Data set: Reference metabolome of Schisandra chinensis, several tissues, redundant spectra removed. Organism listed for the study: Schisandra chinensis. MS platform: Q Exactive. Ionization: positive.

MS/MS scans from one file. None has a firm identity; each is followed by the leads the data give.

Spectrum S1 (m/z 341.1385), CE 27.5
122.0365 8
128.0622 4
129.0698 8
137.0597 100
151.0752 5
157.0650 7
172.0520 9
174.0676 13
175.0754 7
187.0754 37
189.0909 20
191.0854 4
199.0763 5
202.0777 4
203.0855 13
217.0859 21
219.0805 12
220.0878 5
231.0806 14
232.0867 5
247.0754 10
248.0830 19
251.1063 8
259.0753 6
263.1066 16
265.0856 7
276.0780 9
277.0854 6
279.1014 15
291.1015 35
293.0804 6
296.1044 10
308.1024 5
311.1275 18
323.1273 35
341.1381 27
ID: [M+H-H2O]+ of C20H22O6, probably pinoresinol, COc1cc(C2OCC3C(c4ccc(O)c(OC)c4)OCC23)ccc1O. (p = 0.71).
Annotated peaks: 129.0698 = C10H9+; 137.0597 = C8H9O2+; 151.0752 = C9H11O2+; 157.0650 = C11H9O+; 174.0676 = C11H10O2+•; 175.0754 = C11H11O2+; 187.0754 = C12H11O2+; 189.0909 = C12H13O2+; 191.0854 = C15H11+; 199.0763 = C13H11O2+; 203.0855 = C16H11+; 217.0859 = C13H13O3+; 219.0805 = C16H11O+; 231.0806 = C17H11O+; 247.0754 = C17H11O2+ loss of C3H10O3; 248.0830 = C17H12O2+•; 251.1063 = C17H15O2+ loss of C3H6O3; 259.0753 = C18H11O2+ loss of C2H10O3; 263.1066 = C18H15O2+ loss of C2H6O3; 265.0856 = C17H13O3+ loss of C3H8O2; 279.1014 = C18H15O3+ loss of C2H6O2; 291.1015 = C19H15O3+ loss of CH6O2; 293.0804 = C18H13O4+ loss of C2H8O; 296.1044 = C18H16O4+•; 311.1275 = C19H19O4+ loss of CH2O; 341.1381 = C20H21O5+ (precursor)
Ranked candidates for C20H22O6 [M+H-H2O]+: pinoresinol, COc1cc(C2OCC3C(c4ccc(O)c(OC)c4)OCC23)ccc1O: 0.71; COc1cc(C2c3cc(O)c(OC)cc3CC3C(O)OCC23)ccc1O: 0.08; COc1cc(C2c3cc(O)c(OC)cc3C(O)C3COCC23)ccc1O: 0.07; not listed: 0.14

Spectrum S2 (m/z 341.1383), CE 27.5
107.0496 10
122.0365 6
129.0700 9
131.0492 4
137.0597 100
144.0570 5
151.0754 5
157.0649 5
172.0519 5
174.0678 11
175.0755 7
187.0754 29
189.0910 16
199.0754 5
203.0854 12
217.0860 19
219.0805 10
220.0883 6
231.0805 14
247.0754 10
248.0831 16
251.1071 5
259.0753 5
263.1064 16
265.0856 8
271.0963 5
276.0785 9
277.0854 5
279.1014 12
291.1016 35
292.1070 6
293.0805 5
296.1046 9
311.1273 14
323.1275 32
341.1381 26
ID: [M+H-H2O]+ of C20H22O6, probably pinoresinol, COc1cc(C2OCC3C(c4ccc(O)c(OC)c4)OCC23)ccc1O. (p = 0.71).
Annotated peaks: 107.0496 = C7H7O+; 129.0700 = C10H9+; 131.0492 = C9H7O+; 137.0597 = C8H9O2+; 151.0754 = C9H11O2+; 157.0649 = C11H9O+; 174.0678 = C11H10O2+•; 175.0755 = C11H11O2+; 187.0754 = C12H11O2+; 189.0910 = C12H13O2+; 199.0754 = C13H11O2+; 203.0854 = C16H11+; 217.0860 = C13H13O3+; 219.0805 = C16H11O+; 231.0805 = C17H11O+; 247.0754 = C17H11O2+ loss of C3H10O3; 248.0831 = C17H12O2+•; 251.1071 = C17H15O2+ loss of C3H6O3; 259.0753 = C18H11O2+ loss of C2H10O3; 263.1064 = C18H15O2+ loss of C2H6O3; 265.0856 = C17H13O3+ loss of C3H8O2; 271.0963 = C16H15O4+ loss of C4H6O; 277.0854 = C18H13O3+ loss of C2H8O2; 279.1014 = C18H15O3+ loss of C2H6O2; 291.1016 = C19H15O3+ loss of CH6O2; 293.0805 = C18H13O4+ loss of C2H8O; 311.1273 = C19H19O4+ loss of CH2O; 323.1275 = C20H19O4+ loss of H2O; 341.1381 = C20H21O5+ (precursor)
Ranked candidates for C20H22O6 [M+H-H2O]+: pinoresinol, COc1cc(C2OCC3C(c4ccc(O)c(OC)c4)OCC23)ccc1O: 0.71; COc1cc(C2c3cc(O)c(OC)cc3CC3C(O)OCC23)ccc1O: 0.08; COc1cc(C2c3cc(O)c(OC)cc3C(O)C3COCC23)ccc1O: 0.07; not listed: 0.14

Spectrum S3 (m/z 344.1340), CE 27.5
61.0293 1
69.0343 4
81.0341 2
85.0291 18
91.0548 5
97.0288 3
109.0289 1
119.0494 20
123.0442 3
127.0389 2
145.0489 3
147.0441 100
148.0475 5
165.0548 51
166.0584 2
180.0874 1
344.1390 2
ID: [M+NH4]+ of C15H18O8; a weak lead is Coumaroyl Hexoside, O=C(C=Cc1ccc(O)cc1)OC1OC(CO)C(O)C(O)C1O or something close to it. Class: Cinnamic acids and derivatives. (p = 0.55).
Annotated peaks: 69.0343 = C4H5O+; 85.0291 = C4H5O2+; 91.0548 = C7H7+; 119.0494 = C8H7O+; 147.0441 = C9H7O2+; 165.0548 = C9H9O3+
Ranked candidates for C15H18O8 [M+NH4]+: Coumaroyl Hexoside, O=C(C=Cc1ccc(O)cc1)OC1OC(CO)C(O)C(O)C1O: 0.55; O=C(C=Cc1ccccc1O)OC1OC(CO)C(O)C(O)C1O: 0.05; O=C(C=Cc1ccc(O)cc1)OCC1OC(O)C(O)C(O)C1O: 0.04; O=C(O)C=Cc1ccc(OC2OC(CO)C(O)C(O)C2O)cc1: 0.04; not listed: 0.32

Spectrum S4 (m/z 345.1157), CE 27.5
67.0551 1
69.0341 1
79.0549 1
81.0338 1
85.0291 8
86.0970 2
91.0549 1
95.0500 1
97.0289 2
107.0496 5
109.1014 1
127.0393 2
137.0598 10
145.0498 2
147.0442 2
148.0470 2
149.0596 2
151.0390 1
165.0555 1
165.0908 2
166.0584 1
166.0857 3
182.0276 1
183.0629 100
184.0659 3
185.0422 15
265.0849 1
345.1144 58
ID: Ion C13H22NaO9+, likely [M+Na]+ of C13H22O9; structure open. (p = 0.73).
Annotated peaks: 85.0291 = C4H5O2+; 107.0496 = C7H7O+; 137.0598 = C8H9O2+; 183.0629 = C7H12NaO4+; 185.0422 = C6H10NaO5+; 345.1144 = C13H22NaO9+ (precursor)

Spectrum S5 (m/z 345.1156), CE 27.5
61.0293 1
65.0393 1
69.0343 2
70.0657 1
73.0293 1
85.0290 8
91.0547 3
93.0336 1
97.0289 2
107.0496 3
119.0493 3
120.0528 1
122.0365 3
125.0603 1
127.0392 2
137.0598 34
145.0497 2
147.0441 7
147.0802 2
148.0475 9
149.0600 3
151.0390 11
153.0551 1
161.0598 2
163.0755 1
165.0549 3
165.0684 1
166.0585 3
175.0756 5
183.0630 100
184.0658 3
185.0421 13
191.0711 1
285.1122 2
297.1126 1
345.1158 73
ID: Best ion formula, uncertain: C13H22NaO9+. (p = 0.60).
Annotated peaks: 85.0290 = C4H5O2+; 137.0598 = C8H9O2+; 147.0441 = C9H7O2+; 151.0390 = C8H7O3+; 175.0756 = C11H11O2+; 183.0630 = C7H12NaO4+; 185.0421 = C6H10NaO5+; 345.1158 = C13H22NaO9+ (precursor)

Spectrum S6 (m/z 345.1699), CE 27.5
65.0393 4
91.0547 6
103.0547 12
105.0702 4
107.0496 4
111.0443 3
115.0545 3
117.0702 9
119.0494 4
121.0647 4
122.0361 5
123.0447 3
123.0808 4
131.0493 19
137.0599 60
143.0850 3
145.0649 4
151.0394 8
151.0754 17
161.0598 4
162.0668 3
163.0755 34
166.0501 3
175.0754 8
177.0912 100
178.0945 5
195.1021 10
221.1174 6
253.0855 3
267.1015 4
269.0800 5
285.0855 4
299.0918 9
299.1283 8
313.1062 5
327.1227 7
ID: Ion C20H25O5+, likely [M+H]+ of C20H24O5; structure open. (p = 0.90).
Annotated peaks: 91.0547 = C7H7+; 103.0547 = C8H7+; 117.0702 = C9H9+; 119.0494 = C8H7O+; 131.0493 = C9H7O+; 137.0599 = C8H9O2+; 151.0394 = C8H7O3+; 151.0754 = C9H11O2+; 161.0598 = C10H9O2+; 163.0755 = C10H11O2+; 175.0754 = C11H11O2+; 177.0912 = C11H13O2+; 195.1021 = C11H15O3+; 221.1174 = C13H17O3+; 267.1015 = C17H15O3+ loss of C3H10O2; 299.1283 = C18H19O4+ loss of C2H6O

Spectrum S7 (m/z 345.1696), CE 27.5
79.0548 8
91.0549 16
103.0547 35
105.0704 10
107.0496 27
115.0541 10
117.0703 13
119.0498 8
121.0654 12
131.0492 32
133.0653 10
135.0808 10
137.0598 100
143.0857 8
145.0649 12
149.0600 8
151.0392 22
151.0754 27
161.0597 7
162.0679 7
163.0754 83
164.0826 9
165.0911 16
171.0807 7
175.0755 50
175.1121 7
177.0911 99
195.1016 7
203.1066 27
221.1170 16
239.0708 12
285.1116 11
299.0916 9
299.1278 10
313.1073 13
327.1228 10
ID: Best ion formula, uncertain: C20H25O5+. The call may need more than this one scan. (p = 0.63).
Annotated peaks: 79.0548 = C6H7+; 91.0549 = C7H7+; 103.0547 = C8H7+; 105.0704 = C8H9+; 107.0496 = C7H7O+; 115.0541 = C9H7+; 117.0703 = C9H9+; 119.0498 = C8H7O+; 121.0654 = C8H9O+; 131.0492 = C9H7O+; 133.0653 = C9H9O+; 135.0808 = C9H11O+; 137.0598 = C8H9O2+; 143.0857 = C11H11+; 145.0649 = C10H9O+; 149.0600 = C9H9O2+; 151.0392 = C8H7O3+; 151.0754 = C9H11O2+; 161.0597 = C10H9O2+; 163.0754 = C10H11O2+; 165.0911 = C10H13O2+; 171.0807 = C12H11O+; 175.0755 = C11H11O2+; 175.1121 = C12H15O+; 177.0911 = C11H13O2+; 195.1016 = C11H15O3+; 203.1066 = C13H15O2+; 221.1170 = C13H17O3+; 285.1116 = C17H17O4+ loss of C3H8O; 299.1278 = C18H19O4+ loss of C2H6O

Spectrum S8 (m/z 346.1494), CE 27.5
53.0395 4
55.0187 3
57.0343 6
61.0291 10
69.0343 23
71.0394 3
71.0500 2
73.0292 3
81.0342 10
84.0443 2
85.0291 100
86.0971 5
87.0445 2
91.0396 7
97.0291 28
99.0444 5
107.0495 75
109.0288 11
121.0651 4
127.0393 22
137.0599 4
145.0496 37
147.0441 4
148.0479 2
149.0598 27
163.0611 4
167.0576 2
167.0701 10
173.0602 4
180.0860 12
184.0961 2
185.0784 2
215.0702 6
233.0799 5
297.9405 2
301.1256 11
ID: [M+NH4]+ of C15H20O8; a weak lead is O=C(O)CCc1ccc(OC2OC(CO)C(O)C(O)C2O)cc1 or something close to it. Class: Organooxygen compounds. (p = 0.63).
Annotated peaks: 57.0343 = C3H5O+; 61.0291 = C2H5O2+; 69.0343 = C4H5O+; 81.0342 = C5H5O+; 85.0291 = C4H5O2+; 91.0396 = C3H7O3+; 97.0291 = C5H5O2+; 99.0444 = C5H7O2+; 107.0495 = C7H7O+; 109.0288 = C6H5O2+; 121.0651 = C8H9O+; 127.0393 = C6H7O3+; 137.0599 = C8H9O2+; 145.0496 = C6H9O4+; 149.0598 = C9H9O2+; 163.0611 = C6H11O5+; 167.0701 = C9H11O3+; 173.0602 = C11H9O2+; 180.0860 = C6H14NO5+; 215.0702 = C13H11O3+
Ranked candidates for C15H20O8 [M+NH4]+: O=C(O)CCc1ccc(OC2OC(CO)C(O)C(O)C2O)cc1: 0.63; COC(=O)Cc1ccc(OC2OC(CO)C(O)C(O)C2O)cc1: 0.04; not listed: 0.33
